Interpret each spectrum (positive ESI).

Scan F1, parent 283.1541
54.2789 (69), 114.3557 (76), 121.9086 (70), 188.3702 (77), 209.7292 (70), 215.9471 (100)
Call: Ion formula probably C15H23O5+. This scan alone may not settle the call. Much of the strong signal is not assigned to this ion. Retention time: 16.0 min. Energy setting: 30.

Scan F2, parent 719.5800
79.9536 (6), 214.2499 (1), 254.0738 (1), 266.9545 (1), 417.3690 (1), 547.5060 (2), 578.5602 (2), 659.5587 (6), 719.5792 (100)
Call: The ion is C42H80NaO7+. This ion alone may not settle the call. Retention time: 16.0 min. Energy setting: 30.

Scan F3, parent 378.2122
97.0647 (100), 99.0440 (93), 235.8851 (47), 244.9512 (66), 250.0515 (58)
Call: Likely formula C17H28O8 ([M+NH4]+, ion C17H32NO8+). This scan alone may not settle the call. Retention time: 16.0 min. Energy setting: 30.
Structure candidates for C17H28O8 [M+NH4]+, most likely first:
  C(OCC(COCC1CO1)(COCC1CO1)COCC1CO1)C1CO1 (0.34)
  CCC(=O)OCC(COC(=O)CC)(COC(=O)CC)COC(=O)CC (0.05)
  not listed (0.61)
Fragment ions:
  97.0647 C6H9O+
  99.0440 C5H7O2+

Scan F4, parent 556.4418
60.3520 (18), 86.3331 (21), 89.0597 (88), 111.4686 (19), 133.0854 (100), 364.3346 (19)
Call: Ion formula probably C28H62NO9+. Likely class: Organooxygen compounds. Retention time: 16.0 min. Energy setting: 30.
Structure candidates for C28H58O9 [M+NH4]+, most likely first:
  Octaethylene glycol monododecyl ether, CCCCCCCCCCCCOCCOCCOCCOCCOCCOCCOCCOCCO (0.30)
  not listed (0.70)
Fragment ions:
  89.0597 C4H9O2+
  133.0854 C6H13O3+

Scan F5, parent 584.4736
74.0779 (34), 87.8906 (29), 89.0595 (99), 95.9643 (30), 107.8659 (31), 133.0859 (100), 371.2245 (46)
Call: Ion formula probably C30H66NO9+. This scan alone may not settle the call. Retention time: 16.0 min. Energy setting: 30.
Structure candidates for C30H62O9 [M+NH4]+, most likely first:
  CCCCCCCCCCCCCCOCCOCCOCCOCCOCCOCCOCCOCCO (0.17)
  CCCCCCCCOCCOCCOCCOCCOCCOCCOCCOCCOCCCCCC (0.03)
  CCCCCCCOCCOCCOCCOCCOCCOCCOCCOCCOCCCCCCC (0.03)
  not listed (0.77)
Fragment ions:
  89.0595 C4H9O2+
  133.0859 C6H13O3+

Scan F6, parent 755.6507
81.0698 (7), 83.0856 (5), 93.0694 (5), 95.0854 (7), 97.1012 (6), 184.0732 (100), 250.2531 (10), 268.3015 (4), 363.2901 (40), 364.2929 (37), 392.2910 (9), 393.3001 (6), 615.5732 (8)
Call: Small ions: 97.1012 C7H13+, 95.0854 C7H11+, 93.0694 C7H9+, 81.0698 C6H9+. Retention time: 16.0 min. Energy setting: 30.

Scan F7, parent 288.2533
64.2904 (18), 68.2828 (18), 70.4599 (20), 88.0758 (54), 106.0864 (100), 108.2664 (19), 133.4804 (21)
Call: [M+H]+ of C16H33NO3; probably Lauryl diethanolamide, CCCCCCCCCCCC(=O)N(CCO)CCO or a near isomer. Retention time: 16.0 min. Energy setting: 30.
Structure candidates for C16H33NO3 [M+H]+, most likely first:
  Lauryl diethanolamide, CCCCCCCCCCCC(=O)N(CCO)CCO (0.39)
  not listed (0.61)
Fragment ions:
  88.0758 C4H10NO+
  106.0864 C4H12NO2+

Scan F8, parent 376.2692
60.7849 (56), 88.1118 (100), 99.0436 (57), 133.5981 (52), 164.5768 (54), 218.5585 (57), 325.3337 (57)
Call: Ion formula probably C19H38NO6+. Much of the strong signal is not assigned to this ion. The spectrum may be mixed. Retention time: 16.0 min. Energy setting: 30.

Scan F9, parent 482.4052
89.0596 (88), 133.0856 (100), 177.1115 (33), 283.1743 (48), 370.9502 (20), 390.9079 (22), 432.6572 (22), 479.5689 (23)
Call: [M+NH4]+ of C25H52O7; a weak lead is CCCCCCCCCCCCCOCCOCCOCCOCCOCCOCCO or something close to it. Retention time: 16.0 min. Energy setting: 30.
Structure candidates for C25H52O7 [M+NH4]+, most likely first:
  CCCCCCCCCCCCCOCCOCCOCCOCCOCCOCCO (0.44)
  not listed (0.56)
Fragment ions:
  283.1743 C12H27O7+

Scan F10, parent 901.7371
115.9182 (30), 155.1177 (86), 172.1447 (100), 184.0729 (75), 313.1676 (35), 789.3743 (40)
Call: Ion formula probably C51H102N2O8P+. Retention time: 15.9 min. Energy setting: 30.
Fragment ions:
  155.1177 C8H15N2O+
  184.0729 C5H15NO4P+
  313.1676 C15H26N2O3P+

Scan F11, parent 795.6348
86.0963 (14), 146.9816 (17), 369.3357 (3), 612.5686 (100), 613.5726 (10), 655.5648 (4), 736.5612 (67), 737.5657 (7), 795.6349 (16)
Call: Likely formula C44H89N2O6P ([M+Na]+, ion C44H89N2NaO6P+). Retention time: 16.0 min. Energy setting: 30.
Fragment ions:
  86.0963 C5H12N+
  146.9816 C2H5NaO4P+
  736.5612 C41H80NNaO6P+
  795.6349 C44H89N2NaO6P+ precursor

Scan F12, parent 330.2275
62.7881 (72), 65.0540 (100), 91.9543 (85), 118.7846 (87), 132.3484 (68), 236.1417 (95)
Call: Ion formula probably C17H32NO5+. This scan alone may not settle the call. Much of the strong signal is not assigned to this ion. The spectrum may be mixed. Retention time: 16.0 min. Energy setting: 30.

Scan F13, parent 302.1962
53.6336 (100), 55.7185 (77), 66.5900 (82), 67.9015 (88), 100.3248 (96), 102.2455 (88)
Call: Ion formula probably C15H28NO5+. This scan alone may not settle the call. Much of the strong signal is not assigned to this ion. Retention time: 16.0 min. Energy setting: 30.

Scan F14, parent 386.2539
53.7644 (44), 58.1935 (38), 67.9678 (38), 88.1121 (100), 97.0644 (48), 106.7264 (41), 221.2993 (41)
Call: Ion formula probably C20H36NO6+. This scan alone may not settle the call. Much of the strong signal is not assigned to this ion. The spectrum may be mixed. Retention time: 16.0 min. Energy setting: 30.

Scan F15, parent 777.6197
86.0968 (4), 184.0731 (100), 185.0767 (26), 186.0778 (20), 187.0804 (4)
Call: Probably PC 35:0, C43H86NO8P, as [M+H]+. The selected precursor is its M+1 isotope peak. The spectrum may be mixed. Retention time: 16.0 min. Energy setting: 30.

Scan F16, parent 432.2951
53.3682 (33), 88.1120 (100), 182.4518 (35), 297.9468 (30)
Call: Ion formula probably C22H42NO7+. This scan alone may not settle the call. The spectrum may be mixed. Retention time: 16.0 min. Energy setting: 30.
Fragment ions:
  88.1120 C5H14N+

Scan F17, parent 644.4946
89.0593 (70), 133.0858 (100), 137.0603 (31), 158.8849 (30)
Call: [M+NH4]+ of C32H66O11; a weak lead is CCCCCCCCCCCCOCCOCCOCCOCCOCCOCCOCCOCCOCCOCCO or something close to it. Likely class: Organooxygen compounds. Retention time: 16.0 min. Energy setting: 30.
Structure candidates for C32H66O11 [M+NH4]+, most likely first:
  CCCCCCCCCCCCOCCOCCOCCOCCOCCOCCOCCOCCOCCOCCO (0.52)
  CCCCCCOCCOCCOCCOCCOCCOCCOCCOCCOCCOCCOCCCCCC (0.06)
  CCCCCCCOCCOCCOCCOCCOCCOCCOCCOCCOCCOCCOCCCCC (0.06)
  not listed (0.36)
Fragment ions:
  89.0593 C4H9O2+
  133.0858 C6H13O3+
  137.0603 C8H9O2+

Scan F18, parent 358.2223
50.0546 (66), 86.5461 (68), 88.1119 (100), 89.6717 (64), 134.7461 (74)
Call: Ion formula probably C18H32NO6+. This ion alone may not settle the call. Much of the strong signal is not assigned to this ion. The spectrum may be mixed. Retention time: 16.0 min. Energy setting: 30.

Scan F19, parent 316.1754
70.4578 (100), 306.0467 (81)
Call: Ion formula probably C15H26NO6+. This ion alone may not settle the call. Much of the strong signal is not assigned to this ion. The spectrum may be mixed. Retention time: 16.0 min. Energy setting: 30.

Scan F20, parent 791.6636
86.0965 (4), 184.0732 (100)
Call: Ion formula probably C44H92N2O7P+. Retention time: 16.0 min. Energy setting: 30.
Fragment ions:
  184.0732 C5H15NO4P+

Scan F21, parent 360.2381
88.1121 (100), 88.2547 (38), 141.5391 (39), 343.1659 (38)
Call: Ion formula probably C18H34NO6+. This ion alone may not settle the call. Much of the strong signal is not assigned to this ion. Retention time: 16.0 min. Energy setting: 30.

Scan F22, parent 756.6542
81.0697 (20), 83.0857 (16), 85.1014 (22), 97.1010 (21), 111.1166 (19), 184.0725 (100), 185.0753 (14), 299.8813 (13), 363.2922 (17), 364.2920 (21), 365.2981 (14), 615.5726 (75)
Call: Small ions: 111.1166 C8H15+, 97.1010 C7H13+, 85.1014 C6H13+, 83.0857 C6H11+, 81.0697 C6H9+. Retention time: 16.0 min. Energy setting: 30.

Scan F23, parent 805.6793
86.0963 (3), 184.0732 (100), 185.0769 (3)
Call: Ion formula probably C45H94N2O7P+. Retention time: 16.0 min. Energy setting: 30.
Fragment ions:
  184.0732 C5H15NO4P+

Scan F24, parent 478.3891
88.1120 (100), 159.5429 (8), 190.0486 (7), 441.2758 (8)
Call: The ion is C29H52NO4+. Retention time: 16.0 min. Energy setting: 30.
Fragment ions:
  88.1120 C5H14N+

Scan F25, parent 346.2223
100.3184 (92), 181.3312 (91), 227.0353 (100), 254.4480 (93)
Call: Ion formula probably C17H32NO6+. This scan alone may not settle the call. Much of the strong signal is not assigned to this ion. Retention time: 16.0 min. Energy setting: 30.

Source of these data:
Source: Caenorhabditis elegans
Instrument: Thermo Orbitrap ID-X Tribrid
Sample: genotype: osm-8(dr170) ptr-23(dr180) double mutant; medium: NGM plates with OP50, 51 mM NaCl; material: whole worms (day 1 adults); method: positive mode lipidomics, C18; time: day 1 adult; sample source: C.Elegans tissue
Study: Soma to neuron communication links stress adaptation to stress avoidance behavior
